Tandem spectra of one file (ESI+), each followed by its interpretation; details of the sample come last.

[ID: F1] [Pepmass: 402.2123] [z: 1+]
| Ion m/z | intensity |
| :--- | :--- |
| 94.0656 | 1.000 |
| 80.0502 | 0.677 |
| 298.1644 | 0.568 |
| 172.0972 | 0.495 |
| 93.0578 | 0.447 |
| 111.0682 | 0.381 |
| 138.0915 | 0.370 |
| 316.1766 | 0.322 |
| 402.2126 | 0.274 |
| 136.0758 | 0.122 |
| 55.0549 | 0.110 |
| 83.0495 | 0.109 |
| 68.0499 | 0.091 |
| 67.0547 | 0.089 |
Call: Likely formula C19H31NO8 ([M+H]+, ion C19H32NO8+). RT 756 s.
Assigned peaks: 55.0549 C4H7+; 67.0547 C5H7+; 68.0499 C4H6N+; 80.0502 C5H6N+; 83.0495 C5H7O+; 93.0578 C6H7N+•; 94.0656 C6H8N+; 136.0758 C8H10NO+; 138.0915 C8H12NO+; 172.0972 C8H14NO3+; 316.1766 C15H26NO6+; 402.2126 C19H32NO8+ (precursor)

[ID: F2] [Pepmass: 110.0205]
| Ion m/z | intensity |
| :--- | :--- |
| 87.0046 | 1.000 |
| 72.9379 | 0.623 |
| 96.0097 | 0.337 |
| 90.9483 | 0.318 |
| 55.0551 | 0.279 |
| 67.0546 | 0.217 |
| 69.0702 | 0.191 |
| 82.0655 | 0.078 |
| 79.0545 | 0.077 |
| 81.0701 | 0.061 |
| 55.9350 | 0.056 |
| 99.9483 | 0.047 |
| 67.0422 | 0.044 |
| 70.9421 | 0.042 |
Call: Formula: undetermined. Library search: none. RT 768 s.

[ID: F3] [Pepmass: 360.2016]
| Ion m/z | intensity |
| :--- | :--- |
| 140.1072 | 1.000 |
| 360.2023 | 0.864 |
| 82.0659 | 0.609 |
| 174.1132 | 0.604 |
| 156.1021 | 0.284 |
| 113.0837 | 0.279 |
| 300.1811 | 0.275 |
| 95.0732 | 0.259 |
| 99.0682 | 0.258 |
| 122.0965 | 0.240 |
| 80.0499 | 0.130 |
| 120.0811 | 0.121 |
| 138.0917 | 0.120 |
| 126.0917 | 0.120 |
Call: Precursor loses C2H4O2 to 300.1811. Small ions: 174.1132 C8H16NO3+, 156.1021 C8H14NO2+, 140.1072 C8H14NO+, 138.0917 C8H12NO+, 126.0917 C7H12NO+, 122.0965 C8H12N+, 120.0811 C8H10N+, 80.0499 C5H6N+. Formula: undetermined. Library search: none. RT 770 s.

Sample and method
MS platform: Thermo-Fisher Q-Orbitrap MS/MS
Preparation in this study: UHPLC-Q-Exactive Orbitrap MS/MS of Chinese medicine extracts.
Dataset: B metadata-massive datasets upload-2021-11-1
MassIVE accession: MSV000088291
